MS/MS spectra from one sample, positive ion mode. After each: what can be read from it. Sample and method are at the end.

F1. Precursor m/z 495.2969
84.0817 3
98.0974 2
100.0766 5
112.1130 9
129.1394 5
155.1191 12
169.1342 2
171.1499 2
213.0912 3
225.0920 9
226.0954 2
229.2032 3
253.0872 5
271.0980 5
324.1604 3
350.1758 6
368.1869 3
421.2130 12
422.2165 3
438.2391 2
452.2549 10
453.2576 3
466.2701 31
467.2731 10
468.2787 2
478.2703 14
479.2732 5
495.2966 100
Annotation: Mass differences fit NH3 to 478.2703. Likely formula C28H38N4O4 ([M+H]+, ion C28H39N4O4+). Likely class: Macrolactams. Retention time: 2.8 min.
Structure candidates for C28H38N4O4 [M+H]+, most likely first: O=C1CC2NCCCNCCCCN(CCCN1)C(=O)CCc1ccc(O)c(c1)Oc1ccc2cc1 (in silico): 0.17; not listed: 0.83

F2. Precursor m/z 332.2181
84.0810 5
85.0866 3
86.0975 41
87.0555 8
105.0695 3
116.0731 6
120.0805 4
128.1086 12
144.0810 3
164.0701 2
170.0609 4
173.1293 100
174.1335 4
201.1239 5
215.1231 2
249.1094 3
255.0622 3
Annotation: [M+H]+ of C15H29N3O5; a weak lead is Ser-Ile-Leu, CCC(C)C(NC(=O)C(N)CO)C(=O)NC(CC(C)C)C(=O)O or something close to it. Likely class: Carboxylic acids and derivatives. Retention time: 2.9 min.
Structure candidates for C15H29N3O5 [M+H]+, most likely first: Ser-Ile-Ile, CCC(C)C(NC(=O)C(NC(=O)C(N)CO)C(C)CC)C(=O)O: 0.16; Ser-Ile-Leu, CCC(C)C(NC(=O)C(N)CO)C(=O)NC(CC(C)C)C(=O)O: 0.10; Ser-Leu-Leu, CC(C)CC(NC(=O)C(CC(C)C)NC(=O)C(N)CO)C(=O)O: 0.04; Ser-Leu-Ile, CCC(C)C(NC(=O)C(CC(C)C)NC(=O)C(N)CO)C(=O)O: 0.04; not listed: 0.66

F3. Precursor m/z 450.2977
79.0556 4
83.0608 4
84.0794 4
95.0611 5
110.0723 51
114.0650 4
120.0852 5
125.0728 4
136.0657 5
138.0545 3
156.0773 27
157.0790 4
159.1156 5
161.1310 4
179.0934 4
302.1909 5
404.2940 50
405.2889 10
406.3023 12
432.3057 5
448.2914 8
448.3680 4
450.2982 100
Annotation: Mass differences fit CH2O2 to 404.2940. Likely formula C24H39N3O5 ([M+H]+, ion C24H40N3O5+). Likely class: Carboxylic acids and derivatives. This scan alone may not settle the call. Retention time: 4.2 min.

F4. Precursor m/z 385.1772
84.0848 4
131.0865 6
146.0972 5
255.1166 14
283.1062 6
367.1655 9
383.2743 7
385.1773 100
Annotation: Ion formula probably C21H25N2O5+. This scan alone may not settle the call. Retention time: 4.1 min.

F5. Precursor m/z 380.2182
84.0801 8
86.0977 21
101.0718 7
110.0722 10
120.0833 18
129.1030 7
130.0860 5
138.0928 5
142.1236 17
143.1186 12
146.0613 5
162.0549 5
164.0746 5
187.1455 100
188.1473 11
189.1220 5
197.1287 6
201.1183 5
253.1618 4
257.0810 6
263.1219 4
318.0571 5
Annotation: [M+H]+ of C19H29N3O5; a weak lead is Thr-Ile-Phe, CCC(C)C(NC(=O)C(N)C(C)O)C(=O)NC(Cc1ccccc1)C(=O)O or something close to it. Likely class: Polypeptides. Retention time: 3.1 min.
Structure candidates for C19H29N3O5 [M+H]+, most likely first: Thr-Ile-Phe, CCC(C)C(NC(=O)C(N)C(C)O)C(=O)NC(Cc1ccccc1)C(=O)O: 0.08; Ile-Thr-Phe, CCC(C)C(N)C(=O)NC(C(=O)NC(Cc1ccccc1)C(=O)O)C(C)O: 0.05; Leu-Thr-Phe, CC(C)CC(N)C(=O)NC(C(=O)NC(Cc1ccccc1)C(=O)O)C(C)O: 0.04; Thr-Leu-Phe, CC(C)CC(NC(=O)C(N)C(C)O)C(=O)NC(Cc1ccccc1)C(=O)O: 0.04; not listed: 0.79

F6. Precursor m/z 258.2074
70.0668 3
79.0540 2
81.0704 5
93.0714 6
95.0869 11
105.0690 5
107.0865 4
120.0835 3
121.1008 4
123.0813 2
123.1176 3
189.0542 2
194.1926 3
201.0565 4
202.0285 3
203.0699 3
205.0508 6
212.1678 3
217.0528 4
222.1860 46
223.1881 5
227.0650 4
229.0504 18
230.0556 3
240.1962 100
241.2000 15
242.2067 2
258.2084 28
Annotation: Mass differences fit 2 H2O to 222.1860. Likely formula C14H27NO3 ([M+H]+, ion C14H28NO3+). This scan alone may not settle the call. Retention time: 3.0 min.
Structure candidates for C14H27NO3 [M+H]+, most likely first: CC1NC(CCCCCCCC(=O)O)CCC1O: 0.11; not listed: 0.89

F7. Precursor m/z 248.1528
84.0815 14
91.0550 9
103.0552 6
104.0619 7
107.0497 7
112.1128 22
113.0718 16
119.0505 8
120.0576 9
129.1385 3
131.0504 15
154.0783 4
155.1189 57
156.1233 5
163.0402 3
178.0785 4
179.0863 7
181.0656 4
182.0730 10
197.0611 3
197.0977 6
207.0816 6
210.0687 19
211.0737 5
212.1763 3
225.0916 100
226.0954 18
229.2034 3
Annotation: Small ions: 113.0718 C5H9N2O+, 112.1128 C7H14N+, 84.0815 C5H10N+. Retention time: 2.8 min.

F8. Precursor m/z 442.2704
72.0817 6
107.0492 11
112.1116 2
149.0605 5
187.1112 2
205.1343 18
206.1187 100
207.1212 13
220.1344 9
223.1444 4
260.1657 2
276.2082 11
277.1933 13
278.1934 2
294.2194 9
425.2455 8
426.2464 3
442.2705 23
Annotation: Likely formula C25H35N3O4 ([M+H]+, ion C25H36N3O4+). Likely class: Phenols. Retention time: 3.1 min.
Structure candidates for C25H35N3O4 [M+H]+, most likely first: NCCCCN(CCCNC(=O)CCc1ccc(O)cc1)C(=O)CCc1ccc(O)cc1 (in silico): 0.11; O=C(CCc1ccc(O)cc1)NCCCCNCCCNC(=O)CCc1ccc(O)cc1 (in silico): 0.05; not listed: 0.84

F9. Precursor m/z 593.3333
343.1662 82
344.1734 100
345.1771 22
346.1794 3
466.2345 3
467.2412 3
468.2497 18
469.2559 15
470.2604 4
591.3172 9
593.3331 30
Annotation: Likely formula C33H44N4O6 ([M+H]+, ion C33H45N4O6+). Likely class: Tetrapyrroles and derivatives. Retention time: 4.1 min.
Structure candidates for C33H44N4O6 [M+H]+, most likely first: CCC1=C(C)C(=O)NC1CC1=NC(=Cc2[nH]c(CC3NC(=O)C(CC)C3C)c(C)c2CCC(=O)O)C(CCC(=O)O)=C1C (in silico): 0.12; CCC=C(C)C(Cc1[nH]c(C=C2N=C(CC3NC(=O)C(C)=C3CC)C(C)=C2CCC(=O)O)c(CCC(=O)O)c1C)NC=O: 0.04; not listed: 0.84

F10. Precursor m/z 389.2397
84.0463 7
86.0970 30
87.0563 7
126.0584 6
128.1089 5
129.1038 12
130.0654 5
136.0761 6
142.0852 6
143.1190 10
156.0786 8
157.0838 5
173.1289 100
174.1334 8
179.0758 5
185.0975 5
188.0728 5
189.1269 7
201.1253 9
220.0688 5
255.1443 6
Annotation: Ion formula probably C17H33N4O6+. Retention time: 2.8 min.

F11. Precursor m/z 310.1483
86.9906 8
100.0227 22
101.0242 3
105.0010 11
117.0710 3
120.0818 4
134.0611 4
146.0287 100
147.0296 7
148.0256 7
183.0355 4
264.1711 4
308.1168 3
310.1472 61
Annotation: Formula candidates: C16H24NO3S+ (77% of fragment height). If right, neutral C16H23NO3S, [M+H]+. Retention time: 2.4 min.

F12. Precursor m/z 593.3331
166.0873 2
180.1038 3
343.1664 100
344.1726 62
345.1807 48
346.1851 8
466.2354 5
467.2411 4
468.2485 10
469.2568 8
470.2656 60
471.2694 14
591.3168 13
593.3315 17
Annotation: Likely formula C33H44N4O6 ([M+H]+, ion C33H45N4O6+). Likely class: Tetrapyrroles and derivatives. Retention time: 4.2 min.
Structure candidates for C33H44N4O6 [M+H]+, most likely first: CCC1=C(C)C(=O)NC1CC1=NC(=Cc2[nH]c(CC3NC(=O)C(CC)C3C)c(C)c2CCC(=O)O)C(CCC(=O)O)=C1C (in silico): 0.12; CCC=C(C)C(Cc1[nH]c(C=C2N=C(CC3NC(=O)C(C)=C3CC)C(C)=C2CCC(=O)O)c(CCC(=O)O)c1C)NC=O: 0.04; not listed: 0.84

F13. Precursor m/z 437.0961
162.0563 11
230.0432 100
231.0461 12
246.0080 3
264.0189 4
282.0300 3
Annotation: Ion formula probably C20H18N2NaO8+. Retention time: 1.6 min.

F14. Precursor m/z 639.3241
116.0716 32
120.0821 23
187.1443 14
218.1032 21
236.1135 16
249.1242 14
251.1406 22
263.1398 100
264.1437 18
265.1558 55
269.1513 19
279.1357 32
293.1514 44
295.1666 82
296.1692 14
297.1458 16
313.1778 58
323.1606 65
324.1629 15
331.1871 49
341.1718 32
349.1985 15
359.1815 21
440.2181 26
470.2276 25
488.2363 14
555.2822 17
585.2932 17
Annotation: Mass differences fit 3 H2O to 585.2932. Ion formula probably C30H47N4O11+. Retention time: 3.3 min.
Structure candidates for C30H46N4O11 [M+H]+, most likely first: CC(C)CC(NC(=O)C(NCC(=O)C(O)C(O)C(O)CO)C(C)O)C(=O)NC(Cc1ccccc1)C(=O)N1CCCC1C(=O)O (in silico): 0.14; not listed: 0.86

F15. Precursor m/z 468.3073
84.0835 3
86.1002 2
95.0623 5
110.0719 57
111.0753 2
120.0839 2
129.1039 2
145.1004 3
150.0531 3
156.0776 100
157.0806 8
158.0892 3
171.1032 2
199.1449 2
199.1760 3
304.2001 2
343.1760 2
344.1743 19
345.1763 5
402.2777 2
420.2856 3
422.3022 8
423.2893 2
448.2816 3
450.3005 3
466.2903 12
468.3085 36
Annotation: Ion formula probably C24H42N3O6+. Retention time: 3.9 min.

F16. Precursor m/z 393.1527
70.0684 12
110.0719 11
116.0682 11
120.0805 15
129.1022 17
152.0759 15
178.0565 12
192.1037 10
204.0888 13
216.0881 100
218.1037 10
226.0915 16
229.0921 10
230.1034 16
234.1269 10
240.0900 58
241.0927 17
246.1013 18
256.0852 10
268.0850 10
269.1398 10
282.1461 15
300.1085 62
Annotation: Tentatively COC(=O)NC(C(=O)OC)C(O)Cc1c(C)nc2n(C)c3nc[nH]c3c(=O)n12 (C16H20N6O6, [M+H]+). Retention time: 2.8 min.
Structure candidates for C16H20N6O6 [M+H]+, most likely first: COC(=O)NC(C(=O)OC)C(O)Cc1c(C)nc2n(C)c3nc[nH]c3c(=O)n12: 0.51; not listed: 0.49

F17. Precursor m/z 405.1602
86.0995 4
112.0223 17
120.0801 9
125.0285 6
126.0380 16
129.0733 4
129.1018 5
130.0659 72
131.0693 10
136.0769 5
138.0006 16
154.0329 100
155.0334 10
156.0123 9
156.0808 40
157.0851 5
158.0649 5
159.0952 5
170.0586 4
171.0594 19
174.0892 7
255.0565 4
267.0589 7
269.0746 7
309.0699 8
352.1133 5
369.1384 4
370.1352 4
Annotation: Small ions: 130.0659 C9H8N+. Often a marker: 130.0659 (indole methylene); isomers are possible. Formula candidates: C19H25N4O4S+ (96% of fragment height). Retention time: 2.5 min.

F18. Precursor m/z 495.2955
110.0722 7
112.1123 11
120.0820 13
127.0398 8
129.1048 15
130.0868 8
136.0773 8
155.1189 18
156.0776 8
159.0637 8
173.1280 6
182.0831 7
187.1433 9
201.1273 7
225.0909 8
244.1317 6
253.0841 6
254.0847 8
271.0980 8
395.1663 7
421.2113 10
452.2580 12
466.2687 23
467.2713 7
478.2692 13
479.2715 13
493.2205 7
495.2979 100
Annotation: Mass differences fit NH3 to 478.2692. Small ions: 136.0773 C8H10NO+, 120.0820 C8H10N+, 112.1123 C7H14N+. Often a marker: 136.0773 (tyrosine immonium), 120.0820 (phenylalanine immonium); isomers are possible. Retention time: 3.2 min.

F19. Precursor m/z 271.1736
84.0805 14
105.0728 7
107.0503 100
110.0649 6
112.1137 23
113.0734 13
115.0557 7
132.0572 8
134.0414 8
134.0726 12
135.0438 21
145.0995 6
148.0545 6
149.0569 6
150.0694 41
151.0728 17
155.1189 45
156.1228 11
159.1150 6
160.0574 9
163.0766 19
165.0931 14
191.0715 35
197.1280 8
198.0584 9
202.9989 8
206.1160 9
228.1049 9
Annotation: Small ions: 84.0805 C5H10N+. Retention time: 2.9 min.

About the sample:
Sample origin: Mus musculus
MS platform: maXis
Sex: male
Health: healthy
Extract: 50% methanol
Method: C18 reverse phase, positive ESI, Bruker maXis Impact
Material: feces
Treatment: Salmonella infection
Time: day 10
Data set: SEED - Mouse Fecal Samples
Repository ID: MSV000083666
